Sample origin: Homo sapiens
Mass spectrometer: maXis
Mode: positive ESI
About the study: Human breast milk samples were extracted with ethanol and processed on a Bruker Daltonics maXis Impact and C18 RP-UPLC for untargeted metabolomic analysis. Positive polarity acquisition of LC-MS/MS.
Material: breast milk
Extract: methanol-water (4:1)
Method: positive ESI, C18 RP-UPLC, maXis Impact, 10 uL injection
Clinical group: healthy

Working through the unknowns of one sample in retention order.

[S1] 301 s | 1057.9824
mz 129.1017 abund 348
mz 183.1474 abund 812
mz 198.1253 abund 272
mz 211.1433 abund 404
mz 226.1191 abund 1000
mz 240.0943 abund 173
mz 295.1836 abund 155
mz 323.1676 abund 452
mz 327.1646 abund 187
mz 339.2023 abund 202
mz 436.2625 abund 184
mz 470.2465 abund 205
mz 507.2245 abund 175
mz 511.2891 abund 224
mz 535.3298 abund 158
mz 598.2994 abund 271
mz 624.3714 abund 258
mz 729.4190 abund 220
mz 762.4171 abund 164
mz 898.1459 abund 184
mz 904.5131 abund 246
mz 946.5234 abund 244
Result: Unassigned.

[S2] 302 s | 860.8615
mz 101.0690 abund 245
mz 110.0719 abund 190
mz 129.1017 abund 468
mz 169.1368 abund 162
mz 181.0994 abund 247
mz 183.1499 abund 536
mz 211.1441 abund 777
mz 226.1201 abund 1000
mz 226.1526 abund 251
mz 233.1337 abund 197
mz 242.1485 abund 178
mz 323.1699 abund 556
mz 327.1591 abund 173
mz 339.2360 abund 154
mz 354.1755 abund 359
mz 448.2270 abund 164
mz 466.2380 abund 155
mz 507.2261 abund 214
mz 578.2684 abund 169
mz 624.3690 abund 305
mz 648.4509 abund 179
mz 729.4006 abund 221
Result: No confident match or formula.

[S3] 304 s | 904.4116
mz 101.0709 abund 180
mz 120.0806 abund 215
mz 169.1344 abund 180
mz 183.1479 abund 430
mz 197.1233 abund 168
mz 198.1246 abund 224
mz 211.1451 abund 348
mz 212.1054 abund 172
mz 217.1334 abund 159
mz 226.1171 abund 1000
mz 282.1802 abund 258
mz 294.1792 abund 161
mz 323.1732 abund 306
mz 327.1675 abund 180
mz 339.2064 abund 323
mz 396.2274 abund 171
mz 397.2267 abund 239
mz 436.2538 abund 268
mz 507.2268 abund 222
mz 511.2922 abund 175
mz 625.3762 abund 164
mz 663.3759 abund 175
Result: Small ions: 120.0806 C8H10N+, 101.0709 C4H9N2O+. Possible markers: 120.0806 (phenylalanine immonium).

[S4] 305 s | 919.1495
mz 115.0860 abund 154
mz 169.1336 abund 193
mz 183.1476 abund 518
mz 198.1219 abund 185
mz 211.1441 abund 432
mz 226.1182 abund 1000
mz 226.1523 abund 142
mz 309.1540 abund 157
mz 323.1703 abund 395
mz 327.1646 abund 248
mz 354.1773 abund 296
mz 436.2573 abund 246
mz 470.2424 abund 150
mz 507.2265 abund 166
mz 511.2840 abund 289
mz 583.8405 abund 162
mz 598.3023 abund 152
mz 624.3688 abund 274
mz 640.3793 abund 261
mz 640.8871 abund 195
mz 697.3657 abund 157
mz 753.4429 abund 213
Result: Small ions: 169.1336 C9H17N2O+, 115.0860 C5H11N2O+.

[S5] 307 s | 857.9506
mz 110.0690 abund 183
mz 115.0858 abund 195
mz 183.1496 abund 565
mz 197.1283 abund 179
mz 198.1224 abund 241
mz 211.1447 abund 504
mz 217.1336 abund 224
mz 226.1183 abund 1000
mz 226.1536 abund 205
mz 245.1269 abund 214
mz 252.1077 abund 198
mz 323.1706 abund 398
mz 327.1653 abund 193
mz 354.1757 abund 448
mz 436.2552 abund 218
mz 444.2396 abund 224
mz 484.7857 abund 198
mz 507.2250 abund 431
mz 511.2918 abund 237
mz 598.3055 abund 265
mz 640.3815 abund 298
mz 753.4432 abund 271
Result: Small ions: 115.0858 C5H11N2O+.

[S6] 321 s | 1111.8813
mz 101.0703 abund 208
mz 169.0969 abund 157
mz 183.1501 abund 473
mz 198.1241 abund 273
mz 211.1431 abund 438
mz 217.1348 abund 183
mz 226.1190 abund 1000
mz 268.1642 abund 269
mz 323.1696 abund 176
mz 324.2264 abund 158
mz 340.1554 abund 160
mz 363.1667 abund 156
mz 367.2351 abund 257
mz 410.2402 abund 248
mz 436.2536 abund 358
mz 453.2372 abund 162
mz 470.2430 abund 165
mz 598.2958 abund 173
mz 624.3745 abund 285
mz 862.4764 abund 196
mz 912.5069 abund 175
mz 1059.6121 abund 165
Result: Small ions: 169.0969 C8H13N2O2+, 101.0703 C4H9N2O+.
